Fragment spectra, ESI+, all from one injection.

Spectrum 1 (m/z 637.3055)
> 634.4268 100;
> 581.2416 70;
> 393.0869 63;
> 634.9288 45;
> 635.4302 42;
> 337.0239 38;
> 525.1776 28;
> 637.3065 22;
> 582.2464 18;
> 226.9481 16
Precursor loses C4H8 to 581.2416. No confident formula. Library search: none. Retention time: 498 s.

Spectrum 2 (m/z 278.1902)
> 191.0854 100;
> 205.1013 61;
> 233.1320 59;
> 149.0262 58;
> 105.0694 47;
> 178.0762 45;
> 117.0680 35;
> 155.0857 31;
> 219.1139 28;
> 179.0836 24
Composition C20H24N+; not identified further. Retention time: 499 s.

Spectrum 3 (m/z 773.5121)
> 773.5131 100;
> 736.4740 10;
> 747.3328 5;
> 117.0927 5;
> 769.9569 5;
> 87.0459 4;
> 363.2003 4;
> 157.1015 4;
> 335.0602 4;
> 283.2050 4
Tentative composition C45H74O8P+. Retention time: 500 s.

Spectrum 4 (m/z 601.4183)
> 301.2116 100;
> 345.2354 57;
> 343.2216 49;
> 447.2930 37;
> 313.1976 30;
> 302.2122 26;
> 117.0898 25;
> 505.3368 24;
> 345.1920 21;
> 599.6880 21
Possibly a dimer of the ion at 301.2116. No confident formula. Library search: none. Retention time: 503 s.

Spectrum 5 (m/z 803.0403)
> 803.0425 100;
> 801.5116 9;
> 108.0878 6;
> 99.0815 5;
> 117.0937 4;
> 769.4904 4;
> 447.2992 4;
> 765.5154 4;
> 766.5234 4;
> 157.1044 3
Fragments with one fitting formula: 99.0815 C6H11O+. No confident formula. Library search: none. Retention time: 509 s.

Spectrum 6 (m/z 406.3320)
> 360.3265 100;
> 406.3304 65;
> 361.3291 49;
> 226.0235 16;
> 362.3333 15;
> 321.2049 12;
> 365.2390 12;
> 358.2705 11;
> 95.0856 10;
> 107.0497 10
Composition C25H44NO3+; not identified further. Retention time: 510 s.

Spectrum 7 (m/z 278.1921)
> 191.0872 100;
> 149.0250 89;
> 218.1097 70;
> 117.0686 70 = C9H9+ (loss of C11H15N);
> 105.0696 58 = C8H9+ (loss of C12H15N);
> 205.1011 50 = C16H13+ (loss of C4H11N);
> 278.1913 49 = precursor;
> 233.1334 49 = C18H17+ (loss of C2H7N);
> 204.0942 42;
> 192.0919 40
Composition C20H24N+; not identified further. Confidence 1.00. Retention time: 531 s.

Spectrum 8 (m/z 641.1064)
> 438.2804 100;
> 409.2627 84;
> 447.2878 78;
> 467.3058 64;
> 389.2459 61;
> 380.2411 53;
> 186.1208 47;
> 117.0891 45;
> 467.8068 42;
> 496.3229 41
No confident formula. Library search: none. Retention time: 637 s.

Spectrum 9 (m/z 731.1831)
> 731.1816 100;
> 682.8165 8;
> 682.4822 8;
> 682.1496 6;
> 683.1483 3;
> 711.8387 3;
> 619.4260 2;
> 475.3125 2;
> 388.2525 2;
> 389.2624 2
Tentative composition C32H36NaO18+. This scan alone may not settle the call. Retention time: 641 s.

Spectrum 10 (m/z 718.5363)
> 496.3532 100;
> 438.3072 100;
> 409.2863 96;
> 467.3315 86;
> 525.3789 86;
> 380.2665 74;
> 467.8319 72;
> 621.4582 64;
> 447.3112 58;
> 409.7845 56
Tentative composition C39H77NO8P+. This scan alone may not settle the call. Retention time: 691 s.

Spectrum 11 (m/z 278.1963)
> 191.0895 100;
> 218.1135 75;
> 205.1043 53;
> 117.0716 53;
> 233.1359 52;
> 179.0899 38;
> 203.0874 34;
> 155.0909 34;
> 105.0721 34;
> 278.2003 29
No confident formula. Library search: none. Retention time: 739 s.

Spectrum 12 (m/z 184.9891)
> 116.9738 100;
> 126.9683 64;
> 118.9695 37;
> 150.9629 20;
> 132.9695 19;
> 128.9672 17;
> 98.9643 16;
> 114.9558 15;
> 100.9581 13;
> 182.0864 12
Reads as inorganic or metal-containing ion. Confidence 0.80. Retention time: 754 s.

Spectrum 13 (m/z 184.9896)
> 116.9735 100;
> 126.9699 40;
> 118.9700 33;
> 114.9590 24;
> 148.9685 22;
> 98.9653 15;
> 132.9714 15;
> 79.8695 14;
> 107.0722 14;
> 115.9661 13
Reads as inorganic or metal-containing ion. Confidence 0.80. Retention time: 799 s.

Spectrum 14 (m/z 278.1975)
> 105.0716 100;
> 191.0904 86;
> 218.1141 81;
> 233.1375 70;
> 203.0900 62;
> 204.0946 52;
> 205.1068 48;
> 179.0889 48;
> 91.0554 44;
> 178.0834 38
No confident formula. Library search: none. Retention time: 801 s.

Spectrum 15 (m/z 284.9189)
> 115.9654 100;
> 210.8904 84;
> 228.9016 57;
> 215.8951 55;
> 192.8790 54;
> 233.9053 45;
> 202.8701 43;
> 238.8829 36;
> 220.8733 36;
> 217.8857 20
Reads as inorganic or metal-containing ion. This scan alone may not settle the call. Confidence 0.77. Retention time: 802 s.

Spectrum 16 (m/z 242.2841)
> 142.1580 100 = C9H20N+ (loss of C7H16);
> 242.2838 98 = precursor;
> 186.2225 48 = C12H28N+ (loss of C4H8);
> 100.1106 34;
> 184.2058 25 = C12H26N+ (loss of C4H10);
> 143.1639 16;
> 187.2243 13;
> 130.1601 10 = C8H20N+ (loss of C8H16);
> 101.1131 8;
> 185.2076 5
Composition C16H36N+; not identified further. This scan alone may not settle the call. Confidence 0.98. Retention time: 840 s.

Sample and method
Source: Mus musculus
Acquired on: maXis
This injection: method: C18 reverse phase, positive ESI LC-MS/MS; treatment stage: Post-treatment; time: day after treatment: d16; treatment: drinking water only (control); material: feces
Keywords: Metabolomics
